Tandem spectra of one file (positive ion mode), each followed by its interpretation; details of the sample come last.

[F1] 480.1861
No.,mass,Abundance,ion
1,318.1331,100,C17H20NO5+
2,182.0811,56,C9H12NO3+
3,164.0704,24,C9H10NO2+
4,300.1229,20,C17H18NO4+
5,85.0282,19,C4H5O2+
6,151.0752,16,C9H11O2+
7,97.0283,7,C5H5O2+
8,127.0388,6,C6H7O3+
9,69.0334,6,C4H5O+
10,150.0548,5,C8H8NO2+
11,87.0438,2,
12,194.0812,2,
13,81.0334,2,
14,109.0280,2,
15,99.0442,2,
16,137.0597,2,
17,316.1160,2,
18,73.0283,1,
19,145.0499,1,
20,176.0712,1,
21,376.6935,1,
-> C23H30NO10+; most likely C23H29NO10 as [M+H]+. No structure assigned. Estimated probability 0.71. Retention time: 1.8 min.

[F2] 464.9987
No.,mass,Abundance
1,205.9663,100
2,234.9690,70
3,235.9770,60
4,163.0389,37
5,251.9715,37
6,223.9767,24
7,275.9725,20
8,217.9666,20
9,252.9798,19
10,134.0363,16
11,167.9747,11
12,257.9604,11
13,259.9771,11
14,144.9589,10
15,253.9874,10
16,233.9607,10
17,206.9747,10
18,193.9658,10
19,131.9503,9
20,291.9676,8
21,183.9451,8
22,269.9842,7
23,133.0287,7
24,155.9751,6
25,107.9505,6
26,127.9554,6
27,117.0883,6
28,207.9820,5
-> Likely inorganic or metal-containing ion. Estimated probability 0.80. Retention time: 2.0 min.

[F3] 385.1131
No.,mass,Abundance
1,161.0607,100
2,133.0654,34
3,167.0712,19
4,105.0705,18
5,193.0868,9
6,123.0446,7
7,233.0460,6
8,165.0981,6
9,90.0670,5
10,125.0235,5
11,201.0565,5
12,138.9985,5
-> Tentative composition C17H21O10+. This ion alone may not settle the call. Retention time: 2.2 min.

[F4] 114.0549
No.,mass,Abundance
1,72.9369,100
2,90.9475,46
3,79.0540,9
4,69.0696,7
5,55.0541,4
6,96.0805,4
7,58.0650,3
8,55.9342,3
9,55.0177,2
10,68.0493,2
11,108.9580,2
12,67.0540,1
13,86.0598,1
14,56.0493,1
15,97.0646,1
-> Tentative composition C5H8NO2+. Some main peaks are unassigned, so the spectrum may be mixed. Retention time: 2.2 min.

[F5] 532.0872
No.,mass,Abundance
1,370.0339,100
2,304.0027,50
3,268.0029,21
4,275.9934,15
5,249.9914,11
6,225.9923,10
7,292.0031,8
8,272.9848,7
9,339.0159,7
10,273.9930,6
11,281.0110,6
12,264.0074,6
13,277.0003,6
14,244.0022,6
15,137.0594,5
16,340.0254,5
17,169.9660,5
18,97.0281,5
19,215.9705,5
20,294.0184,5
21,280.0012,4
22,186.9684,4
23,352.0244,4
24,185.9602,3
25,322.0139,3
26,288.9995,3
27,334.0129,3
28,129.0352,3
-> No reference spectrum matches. Formula: undetermined. Mass differences fit C6H10O5 to 370.0339. Small ions: 97.0281 C5H5O2+. Retention time: 2.2 min.

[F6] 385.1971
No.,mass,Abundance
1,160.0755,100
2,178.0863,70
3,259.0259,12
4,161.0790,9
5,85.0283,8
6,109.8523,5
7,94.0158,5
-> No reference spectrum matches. Tentative formulas, best first: C18H29N2O7+ 0.37. Small ions: 85.0283 C4H5O2+. Retention time: 2.3 min.

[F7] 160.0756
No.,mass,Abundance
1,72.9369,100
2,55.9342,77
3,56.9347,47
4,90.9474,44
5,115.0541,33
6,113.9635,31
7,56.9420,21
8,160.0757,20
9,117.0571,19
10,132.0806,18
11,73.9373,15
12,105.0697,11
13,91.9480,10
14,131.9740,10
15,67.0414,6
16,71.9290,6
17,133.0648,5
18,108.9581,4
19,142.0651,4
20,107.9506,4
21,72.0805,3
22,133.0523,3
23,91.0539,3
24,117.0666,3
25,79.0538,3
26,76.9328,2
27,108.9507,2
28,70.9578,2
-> Likely inorganic or metal-containing ion. Estimated probability 0.80. Retention time: 2.3 min.

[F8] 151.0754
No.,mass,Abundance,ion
1,105.0697,100,C8H9+ (CH2O2 lost)
2,79.0540,67,C6H7+ (C3H4O2 lost)
3,95.0490,30,C6H7O+ (C3H4O lost)
4,103.0541,26,C8H7+ (CH4O2 lost)
5,53.0385,26,C4H5+ (C5H6O2 lost)
6,68.9970,18,C3HO2+ (C6H10 lost)
7,133.0648,14,C9H9O+ (H2O lost)
8,67.0540,11,C5H7+ (C4H4O2 lost)
9,109.0284,5,C6H5O2+ (C3H6 lost)
10,55.0177,4,C3H3O+ (C6H8O lost)
11,55.0541,4,
12,65.0384,4,
13,91.0541,4,
14,95.0852,3,
15,81.0337,3,
16,105.0027,3,
17,77.0386,3,
18,151.0757,3,precursor
19,123.0445,2,
20,123.0802,2,
21,108.0570,2,
22,93.0696,1,
-> Tentative composition C9H11O2+. The call may need more than this one scan. Estimated probability 0.84. Retention time: 2.4 min.

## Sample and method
Species: Piper
Mass spectrometer: Orbitrap ID-X
Preparation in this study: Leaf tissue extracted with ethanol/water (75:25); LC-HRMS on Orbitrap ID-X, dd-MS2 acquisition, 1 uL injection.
Material: leaf
Extract: ethanol/water 75:25
Method: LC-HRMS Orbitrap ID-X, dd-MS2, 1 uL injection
Study: Piper Plants LC-HRMS Screening
Keywords: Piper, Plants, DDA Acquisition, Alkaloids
